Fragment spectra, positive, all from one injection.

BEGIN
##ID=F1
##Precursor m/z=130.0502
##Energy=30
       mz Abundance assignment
   84.045      1000 C4H6NO+
  130.050       188 C5H8NO3+ precursor
END
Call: Likely formula C5H7NO3 ([M+H]+, ion C5H8NO3+). tR 535 s.
Possible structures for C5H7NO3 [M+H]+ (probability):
- Pyroglutamic acid, O=C1CCC(C(=O)O)N1: 0.34
- 2-methylidene-1,3-oxazolidine-4-carboxylic acid, C=C1NC(C(=O)O)CO1: 0.08
- not listed: 0.58

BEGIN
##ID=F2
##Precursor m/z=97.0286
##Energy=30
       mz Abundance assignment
   53.003        14   C3HO+
   69.034        78  C4H5O+
   71.013         6 C3H3O2+
   97.029      1000 C5H5O2+ precursor
END
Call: Likely formula C5H4O2 ([M+H]+, ion C5H5O2+). tR 539 s.
Possible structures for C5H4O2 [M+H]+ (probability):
- 4-Pyrone, O=c1ccocc1: 0.14
- 2,5-dioxabicyclo[4.1.0]hepta-1(6),3-diene, C1=COC2=C(C2)O1: 0.05
- not listed: 0.81

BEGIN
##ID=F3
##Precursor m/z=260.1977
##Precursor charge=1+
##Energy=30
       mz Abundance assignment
   70.065        60  C4H8N+
   84.081       788 C5H10N+
   86.097       605 C5H12N+
  101.108        93 C5H13N2+
  127.087        35
  129.103       778 C6H13N2O+
  130.087       512 C6H12NO2+
  147.113      1000 C6H15N2O2+
  197.166        40
  225.161        33
  242.187       136 C12H24N3O2+
  243.171       120 C12H23N2O3+
  260.198       963 C12H26N3O3+ precursor
END
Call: Likely formula C12H25N3O3 ([M+H]+, ion C12H26N3O3+). Likely class: Carboxylic acids and derivatives. tR 545 s.
Possible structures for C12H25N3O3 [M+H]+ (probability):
- isoleucyl-lysine, CCC(C)C(N)C(=O)NC(CCCCN)C(=O)O: 0.20
- leucyllysine, CC(C)CC(N)C(=O)NC(CCCCN)C(=O)O: 0.12
- not listed: 0.68

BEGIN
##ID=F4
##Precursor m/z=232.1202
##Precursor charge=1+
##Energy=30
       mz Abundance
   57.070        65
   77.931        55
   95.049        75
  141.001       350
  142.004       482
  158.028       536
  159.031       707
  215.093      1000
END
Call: Precursor loses NH3 to 215.093. Fragments with one fitting formula: 95.049 C6H7O+, 57.070 C4H9+. tR 541 s.

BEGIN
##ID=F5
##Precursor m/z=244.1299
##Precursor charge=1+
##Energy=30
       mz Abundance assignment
   70.065       855  C4H8N+
   83.061       183 C4H7N2+
   84.045       208 C4H6NO+
  116.071       518 C5H10NO2+
  129.066        62 C5H9N2O2+
  130.050       144 C5H8NO3+
  147.077       479 C5H11N2O3+
  181.097       105 C9H13N2O2+
  209.093        90 C10H13N2O3+
  226.119      1000 C10H16N3O3+
  227.103       981 C10H15N2O4+
  244.130       652 C10H18N3O4+ precursor
END
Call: Tentatively glutaminylproline, NC(=O)CCC(N)C(=O)N1CCCC1C(=O)O or a related isomer (C10H17N3O4, [M+H]+). Likely class: Carboxylic acids and derivatives. tR 531 s.
Possible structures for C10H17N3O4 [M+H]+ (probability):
- glutaminylproline, NC(=O)CCC(N)C(=O)N1CCCC1C(=O)O: 0.61
- not listed: 0.39

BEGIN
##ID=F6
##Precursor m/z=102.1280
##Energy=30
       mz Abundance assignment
   58.065        76  C3H8N+
   60.081        53 C3H10N+
   72.081        27 C4H10N+
   74.097       188 C4H12N+
  102.128      1000 C6H16N+ precursor
END
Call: Tentatively Triethylamine, CCN(CC)CC (C6H15N, [M+H]+). Likely class: Organonitrogen compounds. tR 546 s.
Possible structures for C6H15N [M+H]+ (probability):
- Triethylamine, CCN(CC)CC: 0.60
- not listed: 0.40

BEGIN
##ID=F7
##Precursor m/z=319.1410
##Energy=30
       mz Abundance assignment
  110.072      1000 C5H8N3+
  138.067        54 C6H8N3O+
  156.077        72 C6H10N3O2+
  273.135        59 C14H17N4O2+
  301.130       115 C15H17N4O3+
  319.140       249 C15H19N4O4+ precursor
END
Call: Tentatively histidyltyrosine, NC(Cc1cnc[nH]1)C(=O)NC(Cc1ccc(O)cc1)C(=O)O or a related isomer (C15H18N4O4, [M+H]+). Likely class: Carboxylic acids and derivatives. tR 535 s.
Possible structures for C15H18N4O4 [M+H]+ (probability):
- histidyltyrosine, NC(Cc1cnc[nH]1)C(=O)NC(Cc1ccc(O)cc1)C(=O)O: 0.35
- not listed: 0.65

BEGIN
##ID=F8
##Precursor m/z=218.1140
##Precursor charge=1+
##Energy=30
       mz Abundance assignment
   83.061       307 C4H7N2+
   84.045       404 C4H6NO+
   90.055       617 C3H8NO2+
  101.071        97 C4H9N2O+
  144.000        43
  154.097        44 C7H12N3O+
  155.082       159 C7H11N2O2+
  183.077        51 C8H11N2O3+
  200.104      1000 C8H14N3O3+
  201.087       615 C8H13N2O4+
END
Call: Tentatively H-Gln-Ala-OH, CC(NC(=O)C(N)CCC(N)=O)C(=O)O or a related isomer (C8H15N3O4, [M+H]+). Likely class: Carboxylic acids and derivatives. tR 536 s.
Possible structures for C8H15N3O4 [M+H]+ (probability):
- H-Gln-Ala-OH, CC(NC(=O)C(N)CCC(N)=O)C(=O)O: 0.53
- not listed: 0.47

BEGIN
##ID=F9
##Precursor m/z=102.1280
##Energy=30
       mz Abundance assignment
   58.065        79  C3H8N+
   60.081        42 C3H10N+
   72.081        26 C4H10N+
   74.097       182 C4H12N+
  102.128      1000 C6H16N+ precursor
END
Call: Tentatively Triethylamine, CCN(CC)CC (C6H15N, [M+H]+). Likely class: Organonitrogen compounds. tR 538 s.
Possible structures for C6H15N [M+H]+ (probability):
- Triethylamine, CCN(CC)CC: 0.60
- not listed: 0.40

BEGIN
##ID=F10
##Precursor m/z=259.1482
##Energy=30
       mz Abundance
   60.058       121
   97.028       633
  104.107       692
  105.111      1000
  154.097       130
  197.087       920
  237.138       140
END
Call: Fragments with one fitting formula: 104.107 C5H14NO+, 97.028 C5H5O2+. Commonly read as 104.107 (choline), though other structures fit. tR 541 s.

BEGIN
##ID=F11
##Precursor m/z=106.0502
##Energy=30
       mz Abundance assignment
   60.045      1000 C2H6NO+
   64.928       131
   88.039       177 C3H6NO2+
END
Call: [M+H]+ of C3H7NO3, probably SERINE, NC(CO)C(=O)O. Likely class: Carboxylic acids and derivatives. tR 530 s.
Possible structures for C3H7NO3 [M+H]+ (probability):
- SERINE, NC(CO)C(=O)O: 0.82
- not listed: 0.18

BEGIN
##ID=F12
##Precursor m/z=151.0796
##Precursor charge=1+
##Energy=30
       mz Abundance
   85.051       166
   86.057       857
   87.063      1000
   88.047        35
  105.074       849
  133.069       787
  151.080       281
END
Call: Precursor loses H2O to 133.069, CH2O2 to 105.074, CH2O2 + H2O to 87.063. tR 536 s.

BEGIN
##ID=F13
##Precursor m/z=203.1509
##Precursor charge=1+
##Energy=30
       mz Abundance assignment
   70.065       506  C4H8N+
   71.061       178 C3H7N2+
   72.081        35 C4H10N+
   88.087       208 C3H10N3+
  102.092        48 C5H12NO+
  115.087       200 C5H11N2O+
  116.071       681 C5H10NO2+
  126.102        28 C6H12N3+
  133.097       262 C5H13N2O2+
  158.129       174 C7H16N3O+
  172.109       436 C7H14N3O2+
  203.151      1000 C8H19N4O2+ precursor
END
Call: Tentatively Symmetric dimethylarginine, CN=C(NC)NCCCC(N)C(=O)O (C8H18N4O2, [M+H]+). Likely class: Carboxylic acids and derivatives. tR 542 s.
Possible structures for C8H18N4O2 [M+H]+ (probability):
- Symmetric dimethylarginine, CN=C(NC)NCCCC(N)C(=O)O: 0.52
- N,N-dimethylarginine, [H]N=C(NCCCC(N)C(=O)O)N(C)C: 0.12
- not listed: 0.36

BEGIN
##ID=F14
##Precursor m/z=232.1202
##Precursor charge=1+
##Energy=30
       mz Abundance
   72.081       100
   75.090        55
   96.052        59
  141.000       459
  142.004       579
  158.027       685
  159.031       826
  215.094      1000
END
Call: Precursor loses NH3 to 215.094. Fragments with one fitting formula: 72.081 C4H10N+. tR 535 s.

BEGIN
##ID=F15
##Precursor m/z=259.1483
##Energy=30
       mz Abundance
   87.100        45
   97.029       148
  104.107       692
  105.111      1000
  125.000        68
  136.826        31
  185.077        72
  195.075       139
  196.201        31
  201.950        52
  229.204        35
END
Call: Fragments with one fitting formula: 104.107 C5H14NO+, 97.029 C5H5O2+. Commonly read as 104.107 (choline), though other structures fit. tR 533 s.

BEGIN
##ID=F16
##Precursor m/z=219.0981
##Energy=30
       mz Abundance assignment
   53.039        47   C4H5+
   84.045       130 C4H6NO+
   84.081        77 C5H10N+
   90.055       100 C3H8NO2+
   95.049       207  C6H7O+
  102.055       135 C4H8NO2+
  105.045        64 C6H5N2+
  130.050       193 C5H8NO3+
  130.086        57 C6H12NO2+
  141.001       314
  148.061      1000 C5H10NO4+
  155.082        43 C7H11N2O2+
  173.092        51 C7H13N2O3+
  184.061        46 C8H10NO4+
  201.088       122 C8H13N2O4+
  219.098       169 C8H15N2O5+ precursor
END
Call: Likely Alanine glutamate, CC(N)C(=O)NC(CCC(=O)O)C(=O)O or a close isomer (C8H14N2O5, [M+H]+). Likely class: Carboxylic acids and derivatives. tR 539 s.
Possible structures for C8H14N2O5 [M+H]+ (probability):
- Alanine glutamate, CC(N)C(=O)NC(CCC(=O)O)C(=O)O: 0.78
- not listed: 0.22

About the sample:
Instrument: Thermo Q Exactive Plus Orbitrap
Study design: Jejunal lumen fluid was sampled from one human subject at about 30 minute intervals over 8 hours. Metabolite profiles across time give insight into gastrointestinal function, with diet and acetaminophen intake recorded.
Run type: pooled QC
Method: HILIC, positive mode
Sample: material: Jejunum
Study: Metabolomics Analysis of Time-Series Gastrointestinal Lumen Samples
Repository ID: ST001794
